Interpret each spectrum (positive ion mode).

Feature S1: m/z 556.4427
87.0443 38
89.0599 999 C4H9O2+
107.0706 44 C4H11O3+
109.1013 22
130.0862 70
133.0859 661 C6H13O3+
177.1120 212 C8H17O4+
221.1383 28
283.1749 34
327.2020 27
371.2276 333 C16H35O9+
556.4344 21
-> [M+NH4]+ of C28H58O9; probably Octaethylene glycol monododecyl ether, CCCCCCCCCCCCOCCOCCOCCOCCOCCOCCOCCOCCO or a near isomer. Likely class: Organooxygen compounds. Retention 10.1 min.
Chance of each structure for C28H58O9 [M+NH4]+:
  0.74 Octaethylene glycol monododecyl ether, CCCCCCCCCCCCOCCOCCOCCOCCOCCOCCOCCOCCO
  0.26 not listed

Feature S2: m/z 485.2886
57.0337 28
57.0701 122 C4H9+
59.0606 31
67.0544 26
69.0699 39
71.0856 96 C5H11+
81.0700 54 C6H9+
83.0857 49 C6H11+
85.1013 69 C6H13+
87.0919 25
95.0858 91 C7H11+
97.0650 21
97.1015 31
98.9845 55 H4O4P+
107.0858 23
109.1015 62 C8H13+
123.0806 32
123.1170 35
155.0105 126 C3H8O5P+
173.0210 25
239.2370 20
313.2739 999 C19H37O3+
449.2654 47 C22H42O7P+ (loss of 2 H2O)
485.2848 37 C22H46O9P+ (precursor)
-> A weak lead: LPG 16:0, C22H45O9P, [M+H]+. Retention 10.1 min.

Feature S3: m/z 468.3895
57.0701 34
71.0856 28
89.0599 999
95.0859 23
97.0651 24
99.0443 20
107.0706 45 C4H11O3+
109.1015 28
130.0863 58
133.0859 603
155.0105 23
177.1121 182
195.1226 41 C8H19O5+
239.1490 41 C10H23O6+
283.1753 586 C12H27O7+
314.2771 47
-> C24H54NO7+; most likely C24H50O7 as [M+NH4]+. No structure assigned. Likely class: Organooxygen compounds. Retention 10.2 min.
Chance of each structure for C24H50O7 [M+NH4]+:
  0.38 Hexaethylene glycol monododecyl ether, CCCCCCCCCCCCOCCOCCOCCOCCOCCOCCO
  0.05 CCCCCCCCCCC(C)OCCOCCOCCOCCOCCOCCO (in silico)
  0.57 not listed

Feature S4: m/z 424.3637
57.0701 29
71.0856 23
89.0599 999
107.0706 51 C4H11O3+
130.0863 55
133.0859 688
151.0966 70 C6H15O4+
177.1121 114
195.1225 53 C8H19O5+
239.1490 844 C10H23O6+
-> [M+NH4]+ of C22H46O6; probably Laureth-5, CCCCCCCCCCCCOCCOCCOCCOCCOCCO or a near isomer. Likely class: Organooxygen compounds. Retention 10.2 min.
Chance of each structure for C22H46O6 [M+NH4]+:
  0.49 Laureth-5, CCCCCCCCCCCCOCCOCCOCCOCCOCCO
  0.17 CCCCCCCCCCC(C)OCCOCCOCCOCCOCCO
  0.09 CCCCCCCCCC(CC)OCCOCCOCCOCCOCCO
  0.04 CCCCCCCC(CCCC)OCCOCCOCCOCCOCCO
  0.21 not listed

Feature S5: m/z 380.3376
57.0701 42 C4H9+
71.0856 33
89.0599 819
97.0651 26
99.0444 20
107.0706 95 C4H11O3+
130.0862 48
133.0859 427
151.0966 75 C6H15O4+
177.1121 92
195.1225 999 C8H19O5+
-> Tentatively 3,6,9,12-Tetraoxatetracosan-1-ol, CCCCCCCCCCCCOCCOCCOCCOCCO or a related isomer (C20H42O5, [M+NH4]+). Likely class: Organooxygen compounds. Retention 10.2 min.
Chance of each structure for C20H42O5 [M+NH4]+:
  0.69 3,6,9,12-Tetraoxatetracosan-1-ol, CCCCCCCCCCCCOCCOCCOCCOCCO
  0.09 2-[2-[2-(2-dodecan-2-yloxyethoxy)ethoxy]ethoxy]ethanol, CCCCCCCCCCC(C)OCCOCCOCCOCCO
  0.06 2-[2-[2-(2-dodecan-3-yloxyethoxy)ethoxy]ethoxy]ethanol, CCCCCCCCCC(CC)OCCOCCOCCOCCO
  0.16 not listed

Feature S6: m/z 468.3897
57.0701 88 C4H9+
69.0699 24
71.0856 76 C5H11+
73.0649 22
85.1013 52 C6H13+
89.0599 999
95.0858 32
97.0650 27
99.0443 23
107.0706 42 C4H11O3+
109.1015 28
130.0863 59
133.0859 575
155.0103 41
163.0754 27
177.1121 185
195.1225 41 C8H19O5+
239.1486 33
283.1753 558 C12H27O7+
314.2774 89
451.3634 36
-> C24H54NO7+; most likely C24H50O7 as [M+NH4]+. No structure assigned. Likely class: Organooxygen compounds. Retention 10.2 min.
Chance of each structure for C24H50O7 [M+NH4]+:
  0.38 Hexaethylene glycol monododecyl ether, CCCCCCCCCCCCOCCOCCOCCOCCOCCOCCO
  0.05 CCCCCCCCCCC(C)OCCOCCOCCOCCOCCOCCO (in silico)
  0.57 not listed

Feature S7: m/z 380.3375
57.0701 266 C4H9+
71.0855 249 C5H11+
73.0648 35
85.1013 188 C6H13+
89.0598 999
97.1015 27
99.1171 28
107.0705 86 C4H11O3+
130.0862 48
133.0858 386
151.0965 55 C6H15O4+
177.1120 94
195.1224 335 C8H19O5+
257.2473 33
363.3104 401 C20H43O5+ (loss of NH3)
-> [M+NH4]+ of C20H42O5; probably 3,6,9,12-Tetraoxatetracosan-1-ol, CCCCCCCCCCCCOCCOCCOCCOCCO or a near isomer. Likely class: Organooxygen compounds. Retention 10.3 min.
Chance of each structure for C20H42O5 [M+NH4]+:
  0.80 3,6,9,12-Tetraoxatetracosan-1-ol, CCCCCCCCCCCCOCCOCCOCCOCCO
  0.05 2-[2-[2-[2-(5-methylundecoxy)ethoxy]ethoxy]ethoxy]ethanol, CCCCCCC(C)CCCCOCCOCCOCCOCCO
  0.15 not listed

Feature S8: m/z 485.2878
57.0338 29
57.0701 134 C4H9+
67.0543 23
69.0699 34
71.0856 103 C5H11+
81.0700 53 C6H9+
83.0856 44 C6H11+
85.1013 74 C6H13+
95.0858 86 C7H11+
97.1015 31
98.9844 61 H4O4P+
109.1014 52 C8H13+
123.1169 31
155.0104 120 C3H8O5P+
173.0208 31
239.2368 26
313.2738 999 C19H37O3+
449.2652 40
-> A weak lead: LPG 16:0, C22H45O9P, [M+H]+. Retention 10.3 min.

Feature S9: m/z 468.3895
57.0701 145 C4H9+
69.0699 40
71.0856 138 C5H11+
73.0649 36
81.0701 33
83.0856 31
85.1013 105 C6H13+
89.0599 999
95.0858 46 C7H11+
97.0651 41 C6H9O+
97.1016 32
99.0444 40
105.0338 76 C7H5O+
107.0706 47 C4H11O3+
109.1013 42 C8H13+
123.0805 37
130.0863 61
133.0859 573
135.1167 43 C10H15+
153.1275 32
155.0106 36
163.0753 227 C10H11O2+
177.1121 182
257.2475 34
271.1905 115
283.1752 379 C12H27O7+
314.2774 67
451.3623 121 C24H51O7+ (loss of NH3)
-> C24H54NO7+; most likely C24H50O7 as [M+NH4]+. No structure assigned. Likely class: Organooxygen compounds. Retention 10.3 min.
Chance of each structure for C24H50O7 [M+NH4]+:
  0.38 Hexaethylene glycol monododecyl ether, CCCCCCCCCCCCOCCOCCOCCOCCOCCOCCO
  0.05 CCCCCCCCCCC(C)OCCOCCOCCOCCOCCOCCO (in silico)
  0.57 not listed

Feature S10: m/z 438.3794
55.0546 71 C4H7+
57.0701 316 C4H9+
69.0698 91 C5H9+
71.0856 319 C5H11+
81.0699 91 C6H9+
83.0856 88 C6H11+
85.1014 165 C6H13+
89.0599 999
95.0858 153 C7H11+
97.0652 206 C6H9O+
99.0445 106 C5H7O2+
101.0600 73 C5H9O2+
107.0859 82 C8H11+
109.0651 82 C7H9O+
109.1015 141 C8H13+
111.0808 71 C7H11O+
113.0600 86 C6H9O2+
115.0755 72 C6H11O2+
121.1017 92 C9H13+
123.0806 143
123.1168 76 C9H15+
128.0708 72
133.0859 666
163.0752 128
177.1126 120
239.1491 653 C10H23O6+
392.3147 73
421.3529 191 C23H49O6+ (loss of NH3)
-> Ion formula probably C23H52NO6+. Retention 10.4 min.
Chance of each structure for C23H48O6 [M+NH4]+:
  0.13 2-[2-[2-[2-(2-tridecoxyethoxy)ethoxy]ethoxy]ethoxy]ethanol, CCCCCCCCCCCCCOCCOCCOCCOCCOCCO
  0.87 not listed

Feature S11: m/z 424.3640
57.0701 182 C4H9+
69.0699 48 C5H9+
71.0856 163 C5H11+
73.0649 34
81.0700 26
83.0855 31
85.1013 130 C6H13+
89.0599 999
95.0858 41 C7H11+
97.0651 50 C6H9O+
97.1016 27
99.0441 28
107.0706 46 C4H11O3+
109.0648 22
109.1014 37
113.0602 33
123.0805 31
130.0862 65
133.0858 580
149.0233 53
151.0965 51 C6H15O4+
163.0754 40
177.1121 114
195.1226 29
239.1490 492 C10H23O6+
257.2475 29
280.2362 23
407.3362 178 C22H47O6+ (loss of NH3)
-> [M+NH4]+ of C22H46O6; probably Laureth-5, CCCCCCCCCCCCOCCOCCOCCOCCOCCO or a near isomer. Likely class: Organooxygen compounds. Retention 10.4 min.
Chance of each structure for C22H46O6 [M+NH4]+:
  0.79 Laureth-5, CCCCCCCCCCCCOCCOCCOCCOCCOCCO
  0.21 not listed

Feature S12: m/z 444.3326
67.0543 350 C5H7+
69.0699 586 C5H9+
81.0701 641 C6H9+
83.0856 509 C6H11+
93.0700 433 C7H9+
95.0858 878 C7H11+
97.0651 582 C6H9O+
99.0445 355 C5H7O2+
107.0858 457 C8H11+
109.0651 438 C7H9O+
109.1015 849 C8H13+
111.0807 386 C7H11O+
113.0599 340 C6H9O2+
119.0857 450 C9H11+
121.1014 570 C9H13+
123.0806 684
123.1169 650 C9H15+
133.1010 512 C10H13+
135.1168 392 C10H15+
137.0961 396 C9H13O+
141.0912 367 C8H13O2+
155.1066 329 C9H15O2+
169.0862 363 C9H13O3+
317.2476 395 C21H33O2+
335.2594 369 C21H35O3+
345.2426 999 C22H33O3+ (loss of C2H13NO3)
363.2548 349 C22H35O4+ (loss of C2H11NO2)
377.2679 759 C23H37O4+ (loss of CH9NO2)
-> C24H46NO6+; most likely C24H42O6 as [M+NH4]+. No structure assigned. Retention 10.4 min.

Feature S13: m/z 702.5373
87.0442 98 C4H7O2+
89.0599 999 C4H9O2+
107.0705 48 C4H11O3+
123.0805 21
130.0863 67
131.0704 39
133.0859 716 C6H13O3+
177.1120 236 C8H17O4+
221.1384 33
283.1751 24
503.3054 168 C22H47O12+
702.5362 33 C35H76NO12+ (precursor)
-> Ion formula probably C35H76NO12+. Retention 10.4 min.
Chance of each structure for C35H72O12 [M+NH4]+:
  0.41 CCCCCCCCCCCCCOCCOCCOCCOCCOCCOCCOCCOCCOCCOCCOCCO
  0.59 not listed

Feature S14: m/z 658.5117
87.0443 73 C4H7O2+
89.0599 999 C4H9O2+
107.0705 39
130.0862 66
131.0703 27
133.0859 685 C6H13O3+
177.1121 206 C8H17O4+
221.1383 37
283.1754 22
459.2794 203 C20H43O11+
658.5145 28 C33H72NO11+ (precursor)
-> C33H72NO11+; most likely C33H68O11 as [M+NH4]+. No structure assigned. Likely class: Organooxygen compounds. Retention 10.4 min.
Chance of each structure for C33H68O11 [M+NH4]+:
  0.23 C13-Alcohol-10-ethoxylate, CCCCCCCCCCCCCOCCOCCOCCOCCOCCOCCOCCOCCOCCOCCO
  0.20 CCCCCCCCCCCC(C)OCCOCCOCCOCCOCCOCCOCCOCCOCCOCCO
  0.05 CC(C)CCCCCCCCCCOCCOCCOCCOCCOCCOCCOCCOCCOCCOCCO
  0.52 not listed

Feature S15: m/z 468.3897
57.0701 113 C4H9+
69.0699 59 C5H9+
71.0856 112 C5H11+
73.0650 37
81.0701 43 C6H9+
83.0857 48 C6H11+
85.1013 68 C6H13+
89.0599 999
95.0858 73 C7H11+
97.0652 83 C6H9O+
99.0444 63 C5H7O2+
101.0601 39
107.0706 39
107.0859 40 C8H11+
109.1015 72 C8H13+
111.0809 42 C7H11O+
113.0599 42 C6H9O2+
121.1012 50 C9H13+
123.0805 69
123.1168 44 C9H15+
130.0863 53
133.0859 577
163.0753 38
177.1122 163
195.1225 37
283.1752 476 C12H27O7+
314.2776 53
451.3624 56 C24H51O7+ (loss of NH3)
-> C24H54NO7+; most likely C24H50O7 as [M+NH4]+. No structure assigned. Likely class: Organooxygen compounds. Retention 10.5 min.
Chance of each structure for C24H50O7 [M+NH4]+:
  0.38 Hexaethylene glycol monododecyl ether, CCCCCCCCCCCCOCCOCCOCCOCCOCCOCCO
  0.05 CCCCCCCCCCC(C)OCCOCCOCCOCCOCCOCCO (in silico)
  0.57 not listed

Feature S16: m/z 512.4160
57.0701 108 C4H9+
69.0699 98 C5H9+
71.0856 85 C5H11+
81.0701 81 C6H9+
83.0857 82 C6H11+
85.1014 58 C6H13+
89.0599 999 C4H9O2+
93.0702 53 C7H9+
95.0858 137 C7H11+
97.0652 98 C6H9O+
97.1015 63 C7H13+
99.0443 71 C5H7O2+
107.0858 73 C8H11+
109.0651 51 C7H9O+
109.1014 192 C8H13+
113.0601 50 C6H9O2+
119.0857 51 C9H11+
121.1013 95 C9H13+
123.0806 136
123.1170 115 C9H15+
130.0863 70
133.0859 675 C6H13O3+
135.1166 51 C10H15+
137.0960 65 C9H13O+
151.1482 54 C11H19+
177.1122 222 C8H17O4+
327.2018 432 C14H31O8+
431.3870 59
-> Tentatively Dodecylheptaglycol, CCCCCCCCCCCCOCCOCCOCCOCCOCCOCCOCCO or a related isomer (C26H54O8, [M+NH4]+). Likely class: Organooxygen compounds. Retention 10.5 min.
Chance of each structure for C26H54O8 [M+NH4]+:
  0.64 Dodecylheptaglycol, CCCCCCCCCCCCOCCOCCOCCOCCOCCOCCOCCO
  0.05 CCCCCCCC(CCCC)OCCOCCOCCOCCOCCOCCOCCO
  0.31 not listed

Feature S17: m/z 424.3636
55.0545 33
57.0701 145 C4H9+
69.0699 61 C5H9+
71.0856 119 C5H11+
73.0648 38
81.0700 39
83.0857 33
85.1013 74 C6H13+
89.0599 999
95.0858 53 C7H11+
97.0651 69 C6H9O+
99.0443 45 C5H7O2+
101.0601 44 C5H9O2+
107.0705 47 C4H11O3+
109.1014 52 C8H13+
113.0599 54 C6H9O2+
115.0755 32
121.1015 43 C9H13+
123.0804 49
123.1165 33
130.0862 70
133.0859 605
149.0231 32
151.0966 59 C6H15O4+
177.1122 104
195.1224 46 C8H19O5+
239.1490 628 C10H23O6+
407.3365 101 C22H47O6+ (loss of NH3)
-> Tentatively Laureth-5, CCCCCCCCCCCCOCCOCCOCCOCCOCCO or a related isomer (C22H46O6, [M+NH4]+). Likely class: Organooxygen compounds. Retention 10.5 min.
Chance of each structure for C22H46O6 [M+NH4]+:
  0.67 Laureth-5, CCCCCCCCCCCCOCCOCCOCCOCCOCCO
  0.04 CCCCCCC(C)CCCCOCCOCCOCCOCCOCCO
  0.03 CCCCCCCC(C)CCCOCCOCCOCCOCCOCCO
  0.26 not listed

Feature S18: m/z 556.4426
57.0701 94 C4H9+
59.0606 80
69.0700 118 C5H9+
71.0856 99 C5H11+
81.0701 89 C6H9+
83.0857 93 C6H11+
85.1013 70 C6H13+
87.0443 72 C4H7O2+
87.0918 67
89.0599 999 C4H9O2+
95.0858 180 C7H11+
97.0652 139 C6H9O+
97.1013 67 C7H13+
99.0443 80 C5H7O2+
107.0857 104 C8H11+
109.0651 72 C7H9O+
109.1015 205 C8H13+
113.0600 90 C6H9O2+
121.1014 106 C9H13+
123.0806 145
123.1170 134 C9H15+
125.0962 68 C8H13O+
133.0859 728 C6H13O3+
135.1165 76 C10H15+
177.1123 228 C8H17O4+
251.2012 97 C16H27O2+
283.2265 68 C17H31O3+
371.2280 305 C16H35O9+
-> C28H62NO9+; most likely C28H58O9 as [M+NH4]+. No structure assigned. Likely class: Organooxygen compounds. Retention 10.5 min.
Chance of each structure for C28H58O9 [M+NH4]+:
  0.50 Octaethylene glycol monododecyl ether, CCCCCCCCCCCCOCCOCCOCCOCCOCCOCCOCCOCCO
  0.50 not listed

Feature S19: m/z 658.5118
57.0702 45 C4H9+
69.0699 26
71.0855 36
73.0649 26
81.0701 25
85.0763 28
85.1015 28
87.0443 79 C4H7O2+
87.0918 25
89.0599 999 C4H9O2+
95.0858 38
97.0651 30
99.0445 23
107.0705 41 C4H11O3+
107.0858 22
109.1014 37
112.0871 25
121.1013 28
123.0806 47
130.0863 72
131.0706 34
133.0859 681 C6H13O3+
177.1121 227 C8H17O4+
221.1382 38
459.2799 196 C20H43O11+
658.5085 27 C33H72NO11+ (precursor)
-> C33H72NO11+; most likely C33H68O11 as [M+NH4]+. No structure assigned. Likely class: Organooxygen compounds. Retention 10.5 min.
Chance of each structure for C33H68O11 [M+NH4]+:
  0.22 C13-Alcohol-10-ethoxylate, CCCCCCCCCCCCCOCCOCCOCCOCCOCCOCCOCCOCCOCCOCCO
  0.20 CCCCCCCCCCCC(C)OCCOCCOCCOCCOCCOCCOCCOCCOCCOCCO
  0.05 CC(C)CCCCCCCCCCOCCOCCOCCOCCOCCOCCOCCOCCOCCOCCO
  0.53 not listed

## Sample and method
Listed for the study as a whole: environmental samples, Synechococcus
Acquired on: Q Exactive
Study design: An interlaboratory ring trial of non-targeted LC-MS/MS for dissolved organic matter. Seawater DOM extract was mixed with different proportions of Synechococcus algal extract and compared with an algae-only sample and a process blank with standards.
Material: marine DOM extract with 15 ug/mL algae extract added
Method: positive mode, Q Exactive, MS2 DDA
Data set: DOM LCMS Interlab Ring Trial - Lab 2
